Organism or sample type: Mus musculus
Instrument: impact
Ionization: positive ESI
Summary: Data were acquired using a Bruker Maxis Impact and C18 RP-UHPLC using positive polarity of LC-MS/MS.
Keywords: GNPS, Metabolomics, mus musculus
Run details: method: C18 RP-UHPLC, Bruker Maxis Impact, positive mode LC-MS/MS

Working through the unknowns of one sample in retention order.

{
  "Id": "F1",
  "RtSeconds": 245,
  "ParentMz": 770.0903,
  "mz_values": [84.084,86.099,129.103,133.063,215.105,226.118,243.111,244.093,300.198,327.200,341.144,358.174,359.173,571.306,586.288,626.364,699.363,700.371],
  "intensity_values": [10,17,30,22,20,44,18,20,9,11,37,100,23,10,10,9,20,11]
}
Formula: undetermined. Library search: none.

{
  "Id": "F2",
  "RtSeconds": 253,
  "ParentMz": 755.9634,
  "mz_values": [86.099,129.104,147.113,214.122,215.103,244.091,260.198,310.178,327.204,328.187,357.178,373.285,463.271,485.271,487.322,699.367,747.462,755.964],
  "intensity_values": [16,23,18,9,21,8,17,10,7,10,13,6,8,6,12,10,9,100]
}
Small ions: 147.113 C6H15N2O2+, 129.104 C6H13N2O+. Formula: undetermined. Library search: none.

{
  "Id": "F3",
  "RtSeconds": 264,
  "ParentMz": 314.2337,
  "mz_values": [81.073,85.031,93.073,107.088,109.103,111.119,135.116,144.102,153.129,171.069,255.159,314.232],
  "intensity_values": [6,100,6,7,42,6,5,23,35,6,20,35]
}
The ion is C17H32NO4+. This scan alone may not settle the call. Much of the strong signal is not assigned to this ion.
